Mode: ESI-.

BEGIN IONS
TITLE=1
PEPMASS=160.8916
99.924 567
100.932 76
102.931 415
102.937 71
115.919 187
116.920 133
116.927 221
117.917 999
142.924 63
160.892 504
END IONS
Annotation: Likely inorganic or metal-containing ion. Estimated probability 0.80. The spectrum may be mixed. Eluted at 1042 s. Collision energy 21.5.

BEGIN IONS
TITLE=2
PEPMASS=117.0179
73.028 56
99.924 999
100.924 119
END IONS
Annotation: Likely inorganic or metal-containing ion. This scan alone may not settle the call. Estimated probability 0.78. The spectrum may be mixed. Eluted at 1042 s. Collision energy 21.5.

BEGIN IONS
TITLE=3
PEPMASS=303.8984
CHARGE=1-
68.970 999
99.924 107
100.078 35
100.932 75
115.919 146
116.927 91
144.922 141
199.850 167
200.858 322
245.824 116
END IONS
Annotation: Likely inorganic or metal-containing ion. Estimated probability 0.80. Eluted at 1041 s. Collision energy 21.5.

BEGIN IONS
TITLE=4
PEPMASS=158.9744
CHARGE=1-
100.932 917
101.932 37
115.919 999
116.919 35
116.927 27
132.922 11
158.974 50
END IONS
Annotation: Likely inorganic or metal-containing ion. Estimated probability 0.80. Eluted at 1041 s. Collision energy 21.5.

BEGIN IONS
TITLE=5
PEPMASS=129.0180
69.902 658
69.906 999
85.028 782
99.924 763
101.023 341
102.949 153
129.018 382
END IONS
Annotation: Likely inorganic or metal-containing ion. This scan alone may not settle the call. Estimated probability 0.78. The spectrum may be mixed. Eluted at 1043 s. Collision energy 21.5.

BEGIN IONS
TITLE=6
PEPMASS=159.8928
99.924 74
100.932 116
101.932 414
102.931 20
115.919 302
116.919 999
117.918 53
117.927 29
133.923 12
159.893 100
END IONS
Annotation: Likely inorganic or metal-containing ion. Estimated probability 0.80. The spectrum may be mixed. Eluted at 1044 s. Collision energy 21.5.

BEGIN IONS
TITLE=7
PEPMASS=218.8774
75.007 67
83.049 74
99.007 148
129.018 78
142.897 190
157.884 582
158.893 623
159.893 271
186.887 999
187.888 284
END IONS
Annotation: Likely inorganic or metal-containing ion. Estimated probability 0.80. Eluted at 1042 s. Collision energy 21.5.

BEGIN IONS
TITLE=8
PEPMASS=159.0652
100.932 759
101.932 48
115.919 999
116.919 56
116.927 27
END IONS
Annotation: Likely inorganic or metal-containing ion. Estimated probability 0.80. The spectrum may be mixed. Eluted at 1042 s. Collision energy 21.5.

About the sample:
Sample origin: Solanum lycopersicum
Mass spectrometer: Thermo Q Exactive Plus Orbitrap
Material: roots
Treatment: control (no waterlogging)
Strain: Moneymaker
Method: C30 reversed phase, negative mode
Extract: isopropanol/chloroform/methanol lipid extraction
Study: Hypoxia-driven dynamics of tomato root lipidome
